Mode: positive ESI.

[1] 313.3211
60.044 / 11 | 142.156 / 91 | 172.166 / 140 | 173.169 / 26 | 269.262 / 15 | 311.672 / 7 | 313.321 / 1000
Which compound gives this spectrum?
Composition C19H41N2O+; not identified further. A better scan would help confirm this. Retention 137 s.

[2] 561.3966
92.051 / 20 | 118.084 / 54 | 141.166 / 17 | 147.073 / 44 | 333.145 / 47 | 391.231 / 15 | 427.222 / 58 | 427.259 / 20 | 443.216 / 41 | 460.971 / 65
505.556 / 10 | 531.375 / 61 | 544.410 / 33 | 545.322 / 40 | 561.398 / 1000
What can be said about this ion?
Tentative composition C28H58NaO9+. Another ion of the same compound would help confirm this. Retention 154 s.

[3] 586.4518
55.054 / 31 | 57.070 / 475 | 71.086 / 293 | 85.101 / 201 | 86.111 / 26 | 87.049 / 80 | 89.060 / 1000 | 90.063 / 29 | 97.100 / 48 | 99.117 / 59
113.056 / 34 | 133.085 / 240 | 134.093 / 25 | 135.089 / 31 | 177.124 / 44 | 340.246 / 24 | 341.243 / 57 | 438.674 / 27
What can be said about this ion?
[M+NH4]+ of C29H60O10; a weak lead is CCCCCCCCCCCOCCOCCOCCOCCOCCOCCOCCOCCOCCO or something close to it. Class: Organooxygen compounds. Estimated probability 0.51. Retention 146 s.
Ranked candidates for C29H60O10 [M+NH4]+: CCCCCCCCCCCOCCOCCOCCOCCOCCOCCOCCOCCOCCO (51%); something else (49%)
Fragment ions: 57.070 C4H9+; 71.086 C5H11+; 85.101 C6H13+; 89.060 C4H9O2+; 97.100 C7H13+; 99.117 C7H15+; 133.085 C6H13O3+

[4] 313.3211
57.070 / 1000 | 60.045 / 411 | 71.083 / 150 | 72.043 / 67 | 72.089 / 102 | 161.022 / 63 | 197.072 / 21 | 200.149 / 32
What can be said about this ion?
Ion C19H41N2O+, likely [M+H]+ of C19H40N2O; structure open. Estimated probability 0.74. Retention 137 s.
Fragment ions: 57.070 C4H9+; 60.045 C2H6NO+; 72.043 C3H6NO+

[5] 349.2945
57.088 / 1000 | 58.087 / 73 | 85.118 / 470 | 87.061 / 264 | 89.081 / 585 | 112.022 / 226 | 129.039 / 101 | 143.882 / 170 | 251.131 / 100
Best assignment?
Composition C19H41O5+; not identified further. A better scan would help confirm this. Much of the strong signal is not assigned to this ion. Retention 151 s.

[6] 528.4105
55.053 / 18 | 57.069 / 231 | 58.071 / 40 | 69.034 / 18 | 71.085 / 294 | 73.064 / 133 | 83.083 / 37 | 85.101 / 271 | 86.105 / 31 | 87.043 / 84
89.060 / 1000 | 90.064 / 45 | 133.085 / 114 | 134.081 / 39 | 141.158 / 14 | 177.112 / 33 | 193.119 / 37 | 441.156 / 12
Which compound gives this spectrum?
[M+NH4]+ of C26H54O9; a weak lead is CCCCCCCCCCOCCOCCOCCOCCOCCOCCOCCOCCO or something close to it. Class: Organooxygen compounds. Estimated probability 0.69. Retention 140 s.
Ranked candidates for C26H54O9 [M+NH4]+: CCCCCCCCCCOCCOCCOCCOCCOCCOCCOCCOCCO (69%); something else (31%)
Fragment ions: 57.069 C4H9+; 71.085 C5H11+; 73.064 C4H9O+; 85.101 C6H13+; 87.043 C4H7O2+; 89.060 C4H9O2+; 133.085 C6H13O3+

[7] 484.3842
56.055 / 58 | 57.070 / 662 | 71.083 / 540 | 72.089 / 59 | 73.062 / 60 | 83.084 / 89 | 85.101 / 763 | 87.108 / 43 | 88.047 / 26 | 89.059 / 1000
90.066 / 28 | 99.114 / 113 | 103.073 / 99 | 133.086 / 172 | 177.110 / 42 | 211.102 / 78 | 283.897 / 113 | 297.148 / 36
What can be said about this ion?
Ion C24H54NO8+, likely [M+NH4]+ of C24H50O8; structure open. Class: Organooxygen compounds. A better scan would help confirm this. Estimated probability 0.89. Retention 141 s.
Ranked candidates for C24H50O8 [M+NH4]+: CCCCCCCCCCOCCOCCOCCOCCOCCOCCOCCO (39%); something else (61%)
Fragment ions: 57.070 C4H9+; 85.101 C6H13+; 89.059 C4H9O2+; 133.086 C6H13O3+; 177.110 C8H17O4+

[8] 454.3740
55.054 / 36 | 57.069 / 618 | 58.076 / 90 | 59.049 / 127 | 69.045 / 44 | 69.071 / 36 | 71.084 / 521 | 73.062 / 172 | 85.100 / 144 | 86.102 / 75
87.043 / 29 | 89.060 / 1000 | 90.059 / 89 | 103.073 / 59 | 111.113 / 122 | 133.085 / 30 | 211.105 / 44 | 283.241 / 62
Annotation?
[M+NH4]+ of C23H48O7; a weak lead is CCCCCCCCCCCOCCOCCOCCOCCOCCOCCO or something close to it. Class: Organooxygen compounds. Estimated probability 0.52. Retention 149 s.
Ranked candidates for C23H48O7 [M+NH4]+: CCCCCCCCCCCOCCOCCOCCOCCOCCOCCO (52%); something else (48%)
Fragment ions: 57.069 C4H9+; 59.049 C3H7O+; 71.084 C5H11+; 85.100 C6H13+; 89.060 C4H9O2+

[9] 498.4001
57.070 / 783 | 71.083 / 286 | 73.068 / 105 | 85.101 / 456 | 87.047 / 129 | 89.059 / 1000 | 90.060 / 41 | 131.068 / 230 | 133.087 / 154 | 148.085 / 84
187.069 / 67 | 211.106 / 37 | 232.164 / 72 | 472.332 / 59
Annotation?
[M+NH4]+ of C25H52O8; a weak lead is CCCCCCCCCCCOCCOCCOCCOCCOCCOCCOCCO or something close to it. Class: Organooxygen compounds. Estimated probability 0.51. Retention 149 s.
Ranked candidates for C25H52O8 [M+NH4]+: CCCCCCCCCCOCC(C)OCCOCCOCCOCCOCCOCCO (30%); CCCCCCCCCCCOCCOCCOCCOCCOCCOCCOCCO (12%); something else (58%)
Fragment ions: 57.070 C4H9+; 85.101 C6H13+; 89.059 C4H9O2+; 133.087 C6H13O3+

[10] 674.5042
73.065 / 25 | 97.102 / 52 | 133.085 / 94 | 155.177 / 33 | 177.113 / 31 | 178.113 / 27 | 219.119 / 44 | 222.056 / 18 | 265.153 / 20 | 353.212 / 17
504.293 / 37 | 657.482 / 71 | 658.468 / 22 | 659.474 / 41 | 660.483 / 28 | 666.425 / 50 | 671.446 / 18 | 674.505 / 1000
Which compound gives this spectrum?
Tentative composition C33H72NO12+. A better scan would help confirm this. Retention 146 s.

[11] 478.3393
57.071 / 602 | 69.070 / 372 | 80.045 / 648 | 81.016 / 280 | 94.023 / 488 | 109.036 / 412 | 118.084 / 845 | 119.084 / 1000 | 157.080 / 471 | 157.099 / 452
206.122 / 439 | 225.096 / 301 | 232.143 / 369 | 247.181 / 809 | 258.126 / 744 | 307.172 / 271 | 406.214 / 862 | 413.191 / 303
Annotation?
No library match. No formula scored well. Fragments with one fitting formula: 69.070 C5H9+, 57.071 C4H9+. Retention 167 s.

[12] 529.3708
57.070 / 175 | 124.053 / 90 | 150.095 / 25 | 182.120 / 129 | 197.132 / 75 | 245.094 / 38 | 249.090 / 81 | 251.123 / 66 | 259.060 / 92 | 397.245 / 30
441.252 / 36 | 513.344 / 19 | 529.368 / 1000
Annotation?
Tentative composition C29H53O8+. Another ion of the same compound would help confirm this. Retention 162 s.

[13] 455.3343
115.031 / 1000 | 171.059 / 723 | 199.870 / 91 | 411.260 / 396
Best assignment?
Tentative composition C24H48NaO6+. A better scan would help confirm this. Much of the strong signal is not assigned to this ion. Retention 169 s.

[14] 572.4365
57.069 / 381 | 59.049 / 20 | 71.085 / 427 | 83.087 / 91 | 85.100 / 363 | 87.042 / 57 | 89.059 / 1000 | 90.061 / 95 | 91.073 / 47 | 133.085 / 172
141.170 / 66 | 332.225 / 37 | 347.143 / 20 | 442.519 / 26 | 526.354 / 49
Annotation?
[M+NH4]+ of C28H58O10; a weak lead is CCCCCCCCCCOCCOCCOCCOCCOCCOCCOCCOCCOCCO or something close to it. Class: Organooxygen compounds. Estimated probability 0.51. Retention 140 s.
Ranked candidates for C28H58O10 [M+NH4]+: CCCCCCCCCCOCCOCCOCCOCCOCCOCCOCCOCCOCCO (51%); CC(C)CCCCCCCOCCOCCOCCOCCOCCOCCOCCOCCOCCO (4%); something else (45%)
Fragment ions: 57.069 C4H9+; 71.085 C5H11+; 85.100 C6H13+; 89.059 C4H9O2+; 133.085 C6H13O3+

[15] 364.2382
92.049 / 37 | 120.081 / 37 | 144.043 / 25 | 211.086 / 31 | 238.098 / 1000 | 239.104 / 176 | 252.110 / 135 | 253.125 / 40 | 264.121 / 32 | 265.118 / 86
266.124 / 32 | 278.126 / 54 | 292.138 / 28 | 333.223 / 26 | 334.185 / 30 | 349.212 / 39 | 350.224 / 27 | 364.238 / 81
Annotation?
Tentative composition C23H30N3O+. A better scan would help confirm this. Estimated probability 0.81. Retention 161 s.
Fragment ions: 238.098 C14H12N3O+; 252.110 C15H14N3O+; 278.126 C17H16N3O+ loss of C6H14; 364.238 C23H30N3O+ precursor

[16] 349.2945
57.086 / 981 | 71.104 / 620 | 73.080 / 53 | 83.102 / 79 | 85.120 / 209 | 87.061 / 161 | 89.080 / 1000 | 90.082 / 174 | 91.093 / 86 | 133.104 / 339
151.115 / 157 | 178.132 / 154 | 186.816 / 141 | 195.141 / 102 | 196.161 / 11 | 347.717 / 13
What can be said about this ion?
Composition C19H41O5+; not identified further. A better scan would help confirm this. Much of the strong signal is not assigned to this ion. Retention 151 s.

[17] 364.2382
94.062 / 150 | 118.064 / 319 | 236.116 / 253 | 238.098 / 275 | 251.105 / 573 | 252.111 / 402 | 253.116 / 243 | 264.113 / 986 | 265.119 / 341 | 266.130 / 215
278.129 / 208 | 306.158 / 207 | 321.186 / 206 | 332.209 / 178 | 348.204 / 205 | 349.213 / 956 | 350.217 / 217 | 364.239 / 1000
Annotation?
Tentative composition C23H30N3O+. A better scan would help confirm this. Estimated probability 0.69. Retention 169 s.
Fragment ions: 118.064 C8H8N+; 236.116 C15H14N3+; 238.098 C14H12N3O+; 252.111 C15H14N3O+; 264.113 C16H14N3O+; 266.130 C16H16N3O+ loss of C7H14; 278.129 C17H16N3O+ loss of C6H14; 306.158 C19H20N3O+ loss of C4H10; 332.209 C22H26N3+ loss of CH4O; 348.204 C22H26N3O+ loss of CH4; 364.239 C23H30N3O+ precursor

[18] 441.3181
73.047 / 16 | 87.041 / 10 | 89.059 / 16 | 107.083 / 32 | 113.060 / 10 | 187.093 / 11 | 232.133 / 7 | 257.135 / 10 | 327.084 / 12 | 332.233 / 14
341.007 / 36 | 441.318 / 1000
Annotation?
Reads as siloxane background ion. A better scan would help confirm this. Estimated probability 0.93. Retention 164 s.

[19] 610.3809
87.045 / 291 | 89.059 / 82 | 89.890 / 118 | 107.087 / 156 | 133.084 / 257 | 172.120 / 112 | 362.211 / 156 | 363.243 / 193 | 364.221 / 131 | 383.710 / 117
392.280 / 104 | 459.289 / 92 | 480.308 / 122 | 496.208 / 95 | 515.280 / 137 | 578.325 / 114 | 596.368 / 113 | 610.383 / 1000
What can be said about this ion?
Tentative composition C29H56NO12+. This spectrum alone may not be enough to confirm it. Retention 164 s.

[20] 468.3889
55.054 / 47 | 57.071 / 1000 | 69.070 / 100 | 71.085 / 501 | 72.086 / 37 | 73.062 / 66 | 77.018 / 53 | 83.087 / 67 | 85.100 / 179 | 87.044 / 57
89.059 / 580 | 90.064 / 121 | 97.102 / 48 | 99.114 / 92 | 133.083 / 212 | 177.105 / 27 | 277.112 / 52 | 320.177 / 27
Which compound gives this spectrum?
[M+NH4]+ of C24H50O7; a weak lead is Hexaethylene glycol monododecyl ether, CCCCCCCCCCCCOCCOCCOCCOCCOCCOCCO or something close to it. Class: Organooxygen compounds. Estimated probability 0.56. Retention 156 s.
Ranked candidates for C24H50O7 [M+NH4]+: Hexaethylene glycol monododecyl ether, CCCCCCCCCCCCOCCOCCOCCOCCOCCOCCO (56%); something else (44%)
Fragment ions: 55.054 C4H7+; 57.071 C4H9+; 69.070 C5H9+; 71.085 C5H11+; 83.087 C6H11+; 85.100 C6H13+; 87.044 C4H7O2+; 97.102 C7H13+

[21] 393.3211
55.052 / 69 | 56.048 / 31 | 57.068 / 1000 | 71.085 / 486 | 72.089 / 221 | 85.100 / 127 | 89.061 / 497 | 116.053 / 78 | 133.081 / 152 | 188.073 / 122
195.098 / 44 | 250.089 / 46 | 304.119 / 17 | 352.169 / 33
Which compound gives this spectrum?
[M+H]+ of C21H44O6; a weak lead is 2-[2-[2-[2-(2-undecoxyethoxy)ethoxy]ethoxy]ethoxy]ethanol, CCCCCCCCCCCOCCOCCOCCOCCOCCO or something close to it. Class: Organooxygen compounds. Estimated probability 0.66. Retention 150 s.
Ranked candidates for C21H44O6 [M+H]+: 2-[2-[2-[2-(2-undecoxyethoxy)ethoxy]ethoxy]ethoxy]ethanol, CCCCCCCCCCCOCCOCCOCCOCCOCCO (66%); something else (34%)
Fragment ions: 55.052 C4H7+; 57.068 C4H9+; 71.085 C5H11+; 85.100 C6H13+

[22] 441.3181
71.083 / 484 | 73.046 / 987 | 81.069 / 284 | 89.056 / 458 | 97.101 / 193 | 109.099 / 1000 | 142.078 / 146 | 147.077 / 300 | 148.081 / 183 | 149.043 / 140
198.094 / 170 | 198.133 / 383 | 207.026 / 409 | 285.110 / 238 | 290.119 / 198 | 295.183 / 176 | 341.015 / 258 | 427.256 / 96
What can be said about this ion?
Reads as siloxane background ion. A better scan would help confirm this. Estimated probability 0.93. Retention 163 s.

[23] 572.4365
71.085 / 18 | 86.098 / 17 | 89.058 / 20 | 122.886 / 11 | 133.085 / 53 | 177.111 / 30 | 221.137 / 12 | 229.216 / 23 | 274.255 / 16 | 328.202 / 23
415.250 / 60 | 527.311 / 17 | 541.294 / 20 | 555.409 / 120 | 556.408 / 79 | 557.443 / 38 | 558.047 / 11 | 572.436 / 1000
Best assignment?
Tentative composition C28H62NO10+. Estimated probability 0.76. Retention 140 s.
Fragment ions: 71.085 C5H11+; 89.058 C4H9O2+; 133.085 C6H13O3+; 177.111 C8H17O4+; 221.137 C10H21O5+; 229.216 C14H29O2+; 415.250 C18H39O10+; 555.409 C28H59O10+ loss of NH3; 556.408 C27H58NO10+ loss of CH4; 572.436 C28H62NO10+ precursor

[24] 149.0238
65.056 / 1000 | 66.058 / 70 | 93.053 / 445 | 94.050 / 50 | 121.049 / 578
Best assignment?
Tentative composition C8H5O3+. A better scan would help confirm this. Much of the strong signal is not assigned to this ion. Retention 152 s.

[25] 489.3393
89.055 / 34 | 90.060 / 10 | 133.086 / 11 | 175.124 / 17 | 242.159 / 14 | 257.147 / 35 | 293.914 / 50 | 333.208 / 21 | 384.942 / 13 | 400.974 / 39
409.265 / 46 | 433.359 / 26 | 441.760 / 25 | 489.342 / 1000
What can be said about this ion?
Composition C24H50NaO8+; not identified further. Another ion of the same compound would help confirm this. Retention 141 s.

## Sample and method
Organism or sample type: Antarctic bacteria
Acquired on: Agilent QTOF
Study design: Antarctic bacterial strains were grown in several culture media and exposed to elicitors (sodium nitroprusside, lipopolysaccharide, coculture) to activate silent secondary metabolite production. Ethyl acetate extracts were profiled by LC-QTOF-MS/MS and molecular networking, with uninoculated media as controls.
Sample: treatment: sodium nitroprusside (SNP); medium: SCA
Project: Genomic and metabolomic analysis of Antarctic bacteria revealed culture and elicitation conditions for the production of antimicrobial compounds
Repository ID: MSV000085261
